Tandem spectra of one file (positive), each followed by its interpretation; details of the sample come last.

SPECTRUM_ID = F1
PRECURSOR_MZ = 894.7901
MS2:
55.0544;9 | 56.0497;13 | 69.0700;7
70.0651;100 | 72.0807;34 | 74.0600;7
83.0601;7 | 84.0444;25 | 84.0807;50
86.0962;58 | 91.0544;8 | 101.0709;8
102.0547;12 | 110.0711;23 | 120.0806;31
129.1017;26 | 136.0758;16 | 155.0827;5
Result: Fragments with one fitting formula: 86.0962 C5H12N+, 84.0807 C5H10N+, 70.0651 C4H8N+. Commonly read as 86.0962 (leucine or isoleucine immonium), 84.0807 (lysine or pipecolate immonium), 70.0651 (proline immonium), though other structures fit. tR 296 s.

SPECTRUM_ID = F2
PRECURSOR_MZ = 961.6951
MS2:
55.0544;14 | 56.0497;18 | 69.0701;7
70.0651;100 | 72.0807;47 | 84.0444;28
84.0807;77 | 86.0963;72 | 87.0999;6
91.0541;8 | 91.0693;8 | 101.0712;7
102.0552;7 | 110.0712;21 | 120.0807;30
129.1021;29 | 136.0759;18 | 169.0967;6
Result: Fragments with one fitting formula: 86.0963 C5H12N+, 84.0807 C5H10N+, 70.0651 C4H8N+. Commonly read as 86.0963 (leucine or isoleucine immonium), 84.0807 (lysine or pipecolate immonium), 70.0651 (proline immonium), though other structures fit. tR 297 s.

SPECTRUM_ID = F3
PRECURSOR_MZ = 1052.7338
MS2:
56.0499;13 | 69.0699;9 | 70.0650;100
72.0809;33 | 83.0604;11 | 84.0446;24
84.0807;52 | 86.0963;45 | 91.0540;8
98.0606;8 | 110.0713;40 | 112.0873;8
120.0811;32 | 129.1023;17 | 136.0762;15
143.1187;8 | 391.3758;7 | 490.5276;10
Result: Tentative composition C53H98N9O12+. tR 300 s.

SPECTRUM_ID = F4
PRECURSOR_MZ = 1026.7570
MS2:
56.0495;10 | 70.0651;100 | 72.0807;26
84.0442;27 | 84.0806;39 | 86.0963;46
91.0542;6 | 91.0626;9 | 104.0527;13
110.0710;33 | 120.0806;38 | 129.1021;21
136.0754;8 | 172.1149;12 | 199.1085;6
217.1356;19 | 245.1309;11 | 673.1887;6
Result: Fragments with one fitting formula: 86.0963 C5H12N+, 84.0806 C5H10N+, 70.0651 C4H8N+. Commonly read as 86.0963 (leucine or isoleucine immonium), 84.0806 (lysine or pipecolate immonium), 70.0651 (proline immonium), though other structures fit. tR 303 s.

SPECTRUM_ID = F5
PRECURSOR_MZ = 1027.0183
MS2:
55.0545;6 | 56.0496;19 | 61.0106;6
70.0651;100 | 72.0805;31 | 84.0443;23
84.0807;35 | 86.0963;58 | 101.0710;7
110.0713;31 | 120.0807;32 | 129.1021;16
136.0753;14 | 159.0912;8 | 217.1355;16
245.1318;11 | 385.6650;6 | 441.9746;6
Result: Fragments with one fitting formula: 86.0963 C5H12N+, 84.0807 C5H10N+, 70.0651 C4H8N+. Commonly read as 86.0963 (leucine or isoleucine immonium), 84.0807 (lysine or pipecolate immonium), 70.0651 (proline immonium), though other structures fit. tR 304 s.

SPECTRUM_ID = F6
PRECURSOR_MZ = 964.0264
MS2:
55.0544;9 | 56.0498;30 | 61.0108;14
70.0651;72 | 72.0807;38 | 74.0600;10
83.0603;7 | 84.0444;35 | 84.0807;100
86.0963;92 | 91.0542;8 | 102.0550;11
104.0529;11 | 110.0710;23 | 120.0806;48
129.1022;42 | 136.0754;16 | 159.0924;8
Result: Fragments with one fitting formula: 86.0963 C5H12N+, 84.0807 C5H10N+, 70.0651 C4H8N+. Commonly read as 86.0963 (leucine or isoleucine immonium), 84.0807 (lysine or pipecolate immonium), 70.0651 (proline immonium), though other structures fit. tR 317 s.

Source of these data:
Organism or sample type: Mus musculus
MS platform: Q Exactive
Preparation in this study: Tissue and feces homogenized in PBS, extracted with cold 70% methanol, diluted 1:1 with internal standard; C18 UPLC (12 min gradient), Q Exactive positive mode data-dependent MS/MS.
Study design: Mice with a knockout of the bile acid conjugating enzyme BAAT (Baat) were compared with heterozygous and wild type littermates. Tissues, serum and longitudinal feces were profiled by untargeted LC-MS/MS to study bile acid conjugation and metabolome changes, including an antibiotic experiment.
Material: ileum
Extract: 70% methanol
Genotype: Baat knockout
Dataset: BAAT knockout mouse metabolome
MassIVE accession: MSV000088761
